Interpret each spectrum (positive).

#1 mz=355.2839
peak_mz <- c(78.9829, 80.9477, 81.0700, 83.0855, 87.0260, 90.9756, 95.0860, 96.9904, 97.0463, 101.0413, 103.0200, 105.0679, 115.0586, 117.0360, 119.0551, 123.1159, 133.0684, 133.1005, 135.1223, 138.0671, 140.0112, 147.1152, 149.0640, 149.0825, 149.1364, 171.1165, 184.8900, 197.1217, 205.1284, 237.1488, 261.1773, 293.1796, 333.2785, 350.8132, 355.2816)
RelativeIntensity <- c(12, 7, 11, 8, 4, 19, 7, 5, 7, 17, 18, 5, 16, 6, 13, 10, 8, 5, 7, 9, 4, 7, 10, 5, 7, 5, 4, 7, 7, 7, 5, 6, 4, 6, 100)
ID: Fragments with one fitting formula: 133.1005 C10H13+, 123.1159 C9H15+, 95.0860 C7H11+, 83.0855 C6H11+, 81.0700 C6H9+. tR 403 s.

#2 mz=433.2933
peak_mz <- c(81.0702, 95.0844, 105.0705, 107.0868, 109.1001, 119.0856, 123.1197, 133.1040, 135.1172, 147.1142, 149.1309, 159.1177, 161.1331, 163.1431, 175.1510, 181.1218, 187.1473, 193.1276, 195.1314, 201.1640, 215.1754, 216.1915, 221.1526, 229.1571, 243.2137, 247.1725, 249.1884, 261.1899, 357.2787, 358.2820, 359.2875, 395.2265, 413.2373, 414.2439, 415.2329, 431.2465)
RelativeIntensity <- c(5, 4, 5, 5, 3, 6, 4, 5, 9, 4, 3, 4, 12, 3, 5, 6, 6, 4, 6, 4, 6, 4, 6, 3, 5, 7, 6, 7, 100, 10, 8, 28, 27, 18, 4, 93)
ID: The ion is C24H42NaO5+. This ion alone may not settle the call. Much of the strong signal is not assigned to this ion. tR 358 s.

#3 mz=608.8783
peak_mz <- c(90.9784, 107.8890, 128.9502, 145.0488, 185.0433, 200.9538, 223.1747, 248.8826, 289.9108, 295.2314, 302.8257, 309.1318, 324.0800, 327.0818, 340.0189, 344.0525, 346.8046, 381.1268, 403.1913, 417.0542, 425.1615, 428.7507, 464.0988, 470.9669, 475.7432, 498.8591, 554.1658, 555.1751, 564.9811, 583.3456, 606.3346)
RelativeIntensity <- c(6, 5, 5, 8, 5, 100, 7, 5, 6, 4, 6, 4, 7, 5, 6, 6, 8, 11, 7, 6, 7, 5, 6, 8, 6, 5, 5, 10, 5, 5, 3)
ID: Likely inorganic or metal-containing ion. This scan alone may not settle the call. Estimated probability 0.78. tR 389 s.

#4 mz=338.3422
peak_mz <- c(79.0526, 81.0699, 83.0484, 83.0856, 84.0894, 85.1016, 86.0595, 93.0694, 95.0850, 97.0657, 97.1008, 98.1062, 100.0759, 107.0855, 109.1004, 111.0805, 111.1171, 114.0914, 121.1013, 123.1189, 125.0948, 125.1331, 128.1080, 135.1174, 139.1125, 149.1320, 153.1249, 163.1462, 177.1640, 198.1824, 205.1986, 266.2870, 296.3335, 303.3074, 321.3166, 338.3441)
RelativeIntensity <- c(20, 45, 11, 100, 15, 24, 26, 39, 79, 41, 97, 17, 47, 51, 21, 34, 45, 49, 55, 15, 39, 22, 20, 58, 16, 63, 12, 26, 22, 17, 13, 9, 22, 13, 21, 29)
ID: Likely formula C22H43NO ([M+H]+, ion C22H44NO+). Class: Fatty Acyls. Estimated probability 0.94. tR 387 s.
Peaks:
338.3441: precursor
321.3166: C22H41O+ loss of NH3
177.1640: C13H21+
149.1320: C11H17+
139.1125: C9H15O+
135.1174: C10H15+
125.1331: C9H17+
121.1013: C9H13+
114.0914: C6H12NO+
111.1171: C8H15+
111.0805: C7H11O+
109.1004: C8H13+
107.0855: C8H11+
100.0759: C5H10NO+
97.1008: C7H13+
97.0657: C6H9O+
95.0850: C7H11+
93.0694: C7H9+
86.0595: C4H8NO+
85.1016: C6H13+
83.0856: C6H11+
83.0484: C5H7O+
81.0699: C6H9+

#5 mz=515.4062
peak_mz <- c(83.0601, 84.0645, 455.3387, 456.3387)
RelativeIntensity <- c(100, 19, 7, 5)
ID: Fragments with one fitting formula: 83.0601 C4H7N2+. Formula candidates: C28H55N2O6+ 0.10. tR 401 s.

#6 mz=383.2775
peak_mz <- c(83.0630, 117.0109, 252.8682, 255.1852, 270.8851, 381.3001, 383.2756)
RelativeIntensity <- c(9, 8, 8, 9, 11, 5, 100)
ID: Tentative composition C20H40NaO5+. This ion alone may not settle the call. tR 373 s.

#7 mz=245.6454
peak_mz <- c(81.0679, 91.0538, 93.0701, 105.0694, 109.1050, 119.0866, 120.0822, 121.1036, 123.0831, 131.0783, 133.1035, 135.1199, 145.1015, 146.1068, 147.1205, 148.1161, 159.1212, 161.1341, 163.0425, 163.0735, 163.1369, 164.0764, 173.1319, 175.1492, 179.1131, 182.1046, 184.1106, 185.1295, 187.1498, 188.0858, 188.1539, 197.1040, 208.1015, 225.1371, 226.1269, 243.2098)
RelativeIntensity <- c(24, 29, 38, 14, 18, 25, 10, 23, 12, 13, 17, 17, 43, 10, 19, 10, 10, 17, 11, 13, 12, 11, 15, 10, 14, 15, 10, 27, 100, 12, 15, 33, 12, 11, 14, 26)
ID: No confident match or formula. tR 357 s.

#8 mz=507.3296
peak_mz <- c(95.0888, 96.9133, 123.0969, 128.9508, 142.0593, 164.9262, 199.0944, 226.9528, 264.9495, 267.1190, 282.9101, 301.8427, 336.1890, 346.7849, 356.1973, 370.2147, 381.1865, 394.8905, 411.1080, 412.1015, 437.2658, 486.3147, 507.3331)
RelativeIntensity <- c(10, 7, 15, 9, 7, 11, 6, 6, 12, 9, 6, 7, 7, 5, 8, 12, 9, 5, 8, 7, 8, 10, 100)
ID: Tentative composition C29H47O7+. This scan alone may not settle the call. tR 398 s.

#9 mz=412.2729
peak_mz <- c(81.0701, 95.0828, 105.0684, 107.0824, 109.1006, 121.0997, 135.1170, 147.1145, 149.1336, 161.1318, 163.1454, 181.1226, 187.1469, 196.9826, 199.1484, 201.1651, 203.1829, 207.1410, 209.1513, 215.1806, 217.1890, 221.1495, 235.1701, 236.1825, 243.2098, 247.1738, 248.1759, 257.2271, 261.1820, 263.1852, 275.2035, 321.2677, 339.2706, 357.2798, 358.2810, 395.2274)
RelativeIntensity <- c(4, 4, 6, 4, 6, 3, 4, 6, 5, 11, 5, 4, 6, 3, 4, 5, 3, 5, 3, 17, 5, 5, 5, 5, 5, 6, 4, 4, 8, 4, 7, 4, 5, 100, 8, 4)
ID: Fragments with one fitting formula: 161.1318 C12H17+, 109.1006 C8H13+. tR 358 s.

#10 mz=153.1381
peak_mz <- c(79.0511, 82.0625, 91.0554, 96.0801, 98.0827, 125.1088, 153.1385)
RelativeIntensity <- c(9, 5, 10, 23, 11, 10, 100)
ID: Tentative composition C9H17N2+. This scan alone may not settle the call. tR 368 s.

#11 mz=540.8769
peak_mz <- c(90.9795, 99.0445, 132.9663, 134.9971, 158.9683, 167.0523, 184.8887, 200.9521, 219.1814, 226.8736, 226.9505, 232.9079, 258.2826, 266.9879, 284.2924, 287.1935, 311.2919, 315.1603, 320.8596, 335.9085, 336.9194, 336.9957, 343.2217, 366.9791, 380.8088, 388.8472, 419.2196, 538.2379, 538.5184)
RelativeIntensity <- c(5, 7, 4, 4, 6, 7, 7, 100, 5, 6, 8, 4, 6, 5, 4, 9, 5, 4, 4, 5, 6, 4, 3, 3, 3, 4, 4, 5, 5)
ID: Likely inorganic or metal-containing ion. Estimated probability 0.65. tR 407 s.

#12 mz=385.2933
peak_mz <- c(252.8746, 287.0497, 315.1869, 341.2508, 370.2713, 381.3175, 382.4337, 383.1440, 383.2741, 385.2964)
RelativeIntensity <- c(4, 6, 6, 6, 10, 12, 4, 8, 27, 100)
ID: Likely siloxane background ion. This scan alone may not settle the call. Estimated probability 0.89. tR 404 s.

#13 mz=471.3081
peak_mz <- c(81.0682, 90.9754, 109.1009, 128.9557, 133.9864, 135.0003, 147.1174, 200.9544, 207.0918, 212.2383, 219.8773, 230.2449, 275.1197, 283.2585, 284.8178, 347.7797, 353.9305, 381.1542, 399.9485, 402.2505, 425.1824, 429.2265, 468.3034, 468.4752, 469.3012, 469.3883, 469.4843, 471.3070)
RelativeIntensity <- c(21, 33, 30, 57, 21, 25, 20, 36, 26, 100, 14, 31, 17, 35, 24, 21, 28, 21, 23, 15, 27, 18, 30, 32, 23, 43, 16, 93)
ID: Fragments with one fitting formula: 147.1174 C11H15+, 109.1009 C8H13+. tR 402 s.

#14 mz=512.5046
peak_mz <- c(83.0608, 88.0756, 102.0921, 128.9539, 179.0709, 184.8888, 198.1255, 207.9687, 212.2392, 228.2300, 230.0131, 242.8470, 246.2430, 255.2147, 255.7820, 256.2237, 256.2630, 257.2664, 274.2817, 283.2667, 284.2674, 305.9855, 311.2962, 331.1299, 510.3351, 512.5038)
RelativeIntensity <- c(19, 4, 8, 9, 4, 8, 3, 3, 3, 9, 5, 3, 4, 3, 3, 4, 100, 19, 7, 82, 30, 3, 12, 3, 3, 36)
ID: The ion is C32H66NO3+. This scan alone may not settle the call. Much of the strong signal is not assigned to this ion. tR 405 s.

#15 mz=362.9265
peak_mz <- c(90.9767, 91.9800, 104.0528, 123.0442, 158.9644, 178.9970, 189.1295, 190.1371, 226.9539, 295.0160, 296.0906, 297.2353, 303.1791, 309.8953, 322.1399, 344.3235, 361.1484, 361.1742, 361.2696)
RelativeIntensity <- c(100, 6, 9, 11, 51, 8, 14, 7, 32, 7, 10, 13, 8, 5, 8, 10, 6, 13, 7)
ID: Likely inorganic or metal-containing ion. Estimated probability 0.80. tR 404 s.

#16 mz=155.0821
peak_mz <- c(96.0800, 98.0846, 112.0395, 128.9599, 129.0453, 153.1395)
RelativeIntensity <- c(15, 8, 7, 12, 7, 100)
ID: Tentative composition C7H11N2O2+. This scan alone may not settle the call. Much of the strong signal is not assigned to this ion. tR 363 s.

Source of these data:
Source given for the study: multiple bacteria species
MS platform: maXis
Preparation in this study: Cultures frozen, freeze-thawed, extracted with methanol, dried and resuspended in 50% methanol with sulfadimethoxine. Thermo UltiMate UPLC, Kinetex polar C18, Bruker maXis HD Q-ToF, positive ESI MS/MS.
Sample: strain: Clostridiales sp. OBRC5_5; extract: methanol; method: polar C18 reverse phase, positive ESI, maXis Q-ToF; material: bacterial culture; time: 72 h anaerobic incubation; medium: reinforced clostridial medium with bile salts
Dataset: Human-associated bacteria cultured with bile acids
